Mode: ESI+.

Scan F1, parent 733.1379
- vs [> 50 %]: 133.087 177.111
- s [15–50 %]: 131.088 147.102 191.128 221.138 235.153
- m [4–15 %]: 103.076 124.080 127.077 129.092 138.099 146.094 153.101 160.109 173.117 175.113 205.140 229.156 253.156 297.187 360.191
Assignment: Low-mass fragments fit 173.117 C9H17O3+, 147.102 C7H15O3+, 133.087 C6H13O3+, 129.092 C7H13O2+. Formula: undetermined. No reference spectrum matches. Elutes at 7.3 min.

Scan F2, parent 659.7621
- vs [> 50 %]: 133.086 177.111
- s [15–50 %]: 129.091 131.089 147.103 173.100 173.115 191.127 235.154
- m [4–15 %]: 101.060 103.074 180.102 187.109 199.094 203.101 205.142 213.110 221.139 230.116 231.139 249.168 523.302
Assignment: Low-mass fragments fit 133.086 C6H13O3+, 101.060 C5H9O2+. Formula: undetermined. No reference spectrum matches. Elutes at 7.4 min.

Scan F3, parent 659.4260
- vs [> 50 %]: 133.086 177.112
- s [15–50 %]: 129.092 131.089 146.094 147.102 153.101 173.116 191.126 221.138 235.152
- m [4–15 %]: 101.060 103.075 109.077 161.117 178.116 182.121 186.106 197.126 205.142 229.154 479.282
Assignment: Low-mass fragments fit 161.117 C8H17O3+, 147.102 C7H15O3+, 109.077 C6H9N2+, 101.060 C5H9O2+. Formula: undetermined. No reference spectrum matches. Elutes at 7.4 min.

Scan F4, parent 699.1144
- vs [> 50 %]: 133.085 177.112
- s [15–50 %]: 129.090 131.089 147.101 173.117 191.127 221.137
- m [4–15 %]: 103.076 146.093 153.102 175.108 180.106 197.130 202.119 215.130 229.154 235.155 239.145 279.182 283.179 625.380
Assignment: Low-mass fragments fit 153.102 C8H13N2O+, 103.076 C5H11O2+. Formula: undetermined. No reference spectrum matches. Elutes at 7.2 min.

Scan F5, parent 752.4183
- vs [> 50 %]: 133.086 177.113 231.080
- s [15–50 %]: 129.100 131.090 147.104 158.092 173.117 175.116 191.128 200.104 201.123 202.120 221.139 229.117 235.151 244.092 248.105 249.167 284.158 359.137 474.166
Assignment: Low-mass fragments fit 158.092 C6H12N3O2+, 133.086 C6H13O3+. Formula: undetermined. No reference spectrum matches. Elutes at 7.2 min.

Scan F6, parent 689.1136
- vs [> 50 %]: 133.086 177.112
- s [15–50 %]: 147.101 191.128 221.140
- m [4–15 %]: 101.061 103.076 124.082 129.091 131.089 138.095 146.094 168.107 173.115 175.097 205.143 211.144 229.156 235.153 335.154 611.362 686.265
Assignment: Low-mass fragments fit 133.086 C6H13O3+, 129.091 C7H13O2+. Formula: undetermined. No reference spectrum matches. Elutes at 7.3 min.

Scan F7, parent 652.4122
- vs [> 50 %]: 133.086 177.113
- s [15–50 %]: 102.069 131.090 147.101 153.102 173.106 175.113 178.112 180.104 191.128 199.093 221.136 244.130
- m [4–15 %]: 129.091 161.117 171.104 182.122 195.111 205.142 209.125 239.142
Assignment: Best ion formula, uncertain: C28H62NO15+. Elutes at 7.4 min.
Annotated peaks: 129.091 C7H13O2+; 133.086 C6H13O3+; 161.117 C8H17O3+; 171.104 C12H13N+•; 175.113 C12H15O+; 177.113 C8H17O4+; 191.128 C9H19O4+

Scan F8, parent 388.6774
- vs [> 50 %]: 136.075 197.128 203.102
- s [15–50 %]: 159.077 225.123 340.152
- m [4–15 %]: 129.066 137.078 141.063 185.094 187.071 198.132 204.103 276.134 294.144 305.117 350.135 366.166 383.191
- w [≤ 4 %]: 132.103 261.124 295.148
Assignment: Low-mass fragments fit 159.077 C6H11N2O3+, 129.066 C5H9N2O2+. Formula: undetermined. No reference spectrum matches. Elutes at 7.2 min.

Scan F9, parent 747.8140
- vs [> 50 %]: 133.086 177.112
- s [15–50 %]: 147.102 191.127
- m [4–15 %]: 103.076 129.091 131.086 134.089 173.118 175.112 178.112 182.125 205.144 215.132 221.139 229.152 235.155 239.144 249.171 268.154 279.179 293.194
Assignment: Low-mass fragments fit 147.102 C7H15O3+, 133.086 C6H13O3+, 131.086 C10H11+, 103.076 C5H11O2+. Formula: undetermined. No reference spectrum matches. Elutes at 7.2 min.

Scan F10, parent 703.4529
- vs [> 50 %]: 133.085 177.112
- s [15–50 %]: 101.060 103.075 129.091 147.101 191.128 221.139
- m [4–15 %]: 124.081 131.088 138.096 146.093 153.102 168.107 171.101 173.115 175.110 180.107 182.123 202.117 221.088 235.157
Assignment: Low-mass fragments fit 146.093 C5H12N3O2+, 103.075 C5H11O2+, 101.060 C5H9O2+. Formula: undetermined. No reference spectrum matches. Elutes at 7.3 min.

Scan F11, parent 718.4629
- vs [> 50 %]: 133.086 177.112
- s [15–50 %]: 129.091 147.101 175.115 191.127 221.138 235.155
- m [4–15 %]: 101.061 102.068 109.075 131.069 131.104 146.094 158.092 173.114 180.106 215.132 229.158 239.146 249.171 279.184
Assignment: Low-mass fragments fit 158.092 C6H12N3O2+, 133.086 C6H13O3+. Formula: undetermined. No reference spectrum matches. Elutes at 7.3 min.

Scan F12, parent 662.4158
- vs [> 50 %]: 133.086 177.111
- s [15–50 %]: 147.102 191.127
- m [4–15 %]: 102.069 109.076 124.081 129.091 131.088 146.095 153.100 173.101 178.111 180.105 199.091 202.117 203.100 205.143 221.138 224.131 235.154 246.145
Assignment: Low-mass fragments fit 147.102 C7H15O3+, 129.091 C7H13O2+. Formula: undetermined. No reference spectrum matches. Elutes at 7.2 min.

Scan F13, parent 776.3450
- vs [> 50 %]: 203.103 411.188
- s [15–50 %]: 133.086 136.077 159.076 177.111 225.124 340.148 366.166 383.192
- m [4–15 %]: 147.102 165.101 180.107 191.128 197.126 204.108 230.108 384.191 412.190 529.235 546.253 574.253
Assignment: Ion C35H50N7O13+, likely [M+H]+ of C35H49N7O13; structure open. This scan alone may not settle the call. Elutes at 7.4 min.
Annotated peaks: 133.086 C6H13O3+; 136.077 C8H10NO+; 147.102 C7H15O3+; 159.076 C6H11N2O3+; 191.128 C9H19O4+; 203.103 C8H15N2O4+; 225.124 C11H17N2O3+; 366.166 C17H24N3O6+; 546.253 C21H36N7O10+
Possible structures for C35H49N7O13 [M+H]+ (probability): CC(C)CC(NC(=O)C1CCC(=O)N1)C(=O)NC(CC(=O)O)C(=O)NC(C)C(=O)NC(Cc1ccc(O)cc1)C(=O)N1CCCC1C(=O)NC(CO)C(=O)O (in silico) (0.11); something else (0.89)

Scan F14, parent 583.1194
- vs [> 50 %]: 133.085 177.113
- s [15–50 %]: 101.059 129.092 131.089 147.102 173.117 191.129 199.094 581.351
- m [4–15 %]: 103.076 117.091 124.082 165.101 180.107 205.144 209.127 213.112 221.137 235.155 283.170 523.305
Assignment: Low-mass fragments fit 147.102 C7H15O3+, 129.092 C7H13O2+. Formula: undetermined. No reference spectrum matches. Elutes at 7.2 min.

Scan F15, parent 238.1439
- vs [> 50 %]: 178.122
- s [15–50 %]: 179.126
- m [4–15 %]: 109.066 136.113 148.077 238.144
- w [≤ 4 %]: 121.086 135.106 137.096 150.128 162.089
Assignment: Ion C13H20NO3+, likely [M+H]+ of C13H19NO3; structure open. Elutes at 7.2 min.
Annotated peaks: 109.066 C7H9O+; 136.113 C9H14N+; 148.077 C9H10NO+ loss of C4H10O2; 178.122 C11H16NO+ loss of C2H4O2; 238.144 C13H20NO3+ (precursor)

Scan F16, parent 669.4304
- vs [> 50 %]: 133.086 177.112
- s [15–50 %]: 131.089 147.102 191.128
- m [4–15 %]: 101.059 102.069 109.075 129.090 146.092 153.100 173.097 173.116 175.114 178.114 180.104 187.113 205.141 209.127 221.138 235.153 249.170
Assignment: Low-mass fragments fit 147.102 C7H15O3+, 146.092 C5H12N3O2+, 133.086 C6H13O3+. Formula: undetermined. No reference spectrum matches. Elutes at 7.2 min.

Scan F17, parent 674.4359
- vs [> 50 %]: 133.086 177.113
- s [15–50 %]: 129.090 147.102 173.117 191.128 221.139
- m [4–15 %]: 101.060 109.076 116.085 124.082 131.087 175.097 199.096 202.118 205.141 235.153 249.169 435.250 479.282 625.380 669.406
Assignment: Low-mass fragments fit 147.102 C7H15O3+, 133.086 C6H13O3+, 109.076 C6H9N2+, 101.060 C5H9O2+. Formula: undetermined. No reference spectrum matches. Elutes at 7.3 min.

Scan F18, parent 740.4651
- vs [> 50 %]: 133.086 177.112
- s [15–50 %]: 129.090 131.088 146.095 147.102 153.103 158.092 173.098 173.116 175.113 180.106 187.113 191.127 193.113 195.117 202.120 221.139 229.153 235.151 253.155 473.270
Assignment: [M+NH4]+ of C32H66O17, probably HO-PEG16-OH, OCCOCCOCCOCCOCCOCCOCCOCCOCCOCCOCCOCCOCCOCCOCCOCCO. This scan alone may not settle the call. Elutes at 7.3 min.
Annotated peaks: 133.086 C6H13O3+ (piece *CCOCCOCCO); 147.102 C7H15O3+; 175.113 C12H15O+; 177.112 C8H17O4+ (piece *CCOCCOCCOCCO); 187.113 C13H15O+; 191.127 C9H19O4+; 195.117 C15H15+; 221.139 C10H21O5+ (piece *CCOCCOCCOCCOCCO)
Possible structures for C32H66O17 [M+NH4]+ (probability): HO-PEG16-OH, OCCOCCOCCOCCOCCOCCOCCOCCOCCOCCOCCOCCOCCOCCOCCOCCO (0.74); something else (0.26)

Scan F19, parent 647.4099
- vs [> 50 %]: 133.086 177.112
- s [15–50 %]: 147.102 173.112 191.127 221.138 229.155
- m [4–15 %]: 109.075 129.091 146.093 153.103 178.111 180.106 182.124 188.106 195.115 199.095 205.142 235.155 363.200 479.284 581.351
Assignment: Low-mass fragments fit 153.103 C8H13N2O+, 147.102 C7H15O3+, 146.093 C5H12N3O2+, 129.091 C7H13O2+. Formula: undetermined. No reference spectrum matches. Elutes at 7.2 min.

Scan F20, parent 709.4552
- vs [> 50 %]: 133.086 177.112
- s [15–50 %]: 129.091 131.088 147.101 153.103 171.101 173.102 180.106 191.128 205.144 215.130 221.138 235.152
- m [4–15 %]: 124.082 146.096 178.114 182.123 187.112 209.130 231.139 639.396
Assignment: Low-mass fragments fit 153.103 C8H13N2O+, 129.091 C7H13O2+. Formula: undetermined. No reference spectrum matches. Elutes at 7.3 min.

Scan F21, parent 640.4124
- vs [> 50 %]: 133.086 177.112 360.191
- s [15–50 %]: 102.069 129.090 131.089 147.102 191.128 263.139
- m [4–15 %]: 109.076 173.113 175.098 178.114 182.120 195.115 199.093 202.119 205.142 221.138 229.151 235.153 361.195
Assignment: Low-mass fragments fit 147.102 C7H15O3+, 109.076 C6H9N2+. Formula: undetermined. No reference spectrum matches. Elutes at 7.2 min.

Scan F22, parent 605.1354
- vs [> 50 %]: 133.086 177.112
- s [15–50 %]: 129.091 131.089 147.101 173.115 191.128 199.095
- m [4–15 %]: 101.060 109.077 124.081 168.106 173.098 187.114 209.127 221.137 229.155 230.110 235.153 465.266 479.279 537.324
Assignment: Low-mass fragments fit 129.091 C7H13O2+, 101.060 C5H9O2+. Formula: undetermined. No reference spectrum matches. Elutes at 7.2 min.

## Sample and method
Organism or sample type: Staphylococcus aureus
Mass spectrometer: maXis
Sample metadata: material: culture XAD16 extract; extract: methanol-water (4:1); setting: anaerobic; medium: BHI with XAD16; method: C18 reversed phase, maXis Q-TOF, ESI positive; treatment: monoculture; strain: JE2
Study: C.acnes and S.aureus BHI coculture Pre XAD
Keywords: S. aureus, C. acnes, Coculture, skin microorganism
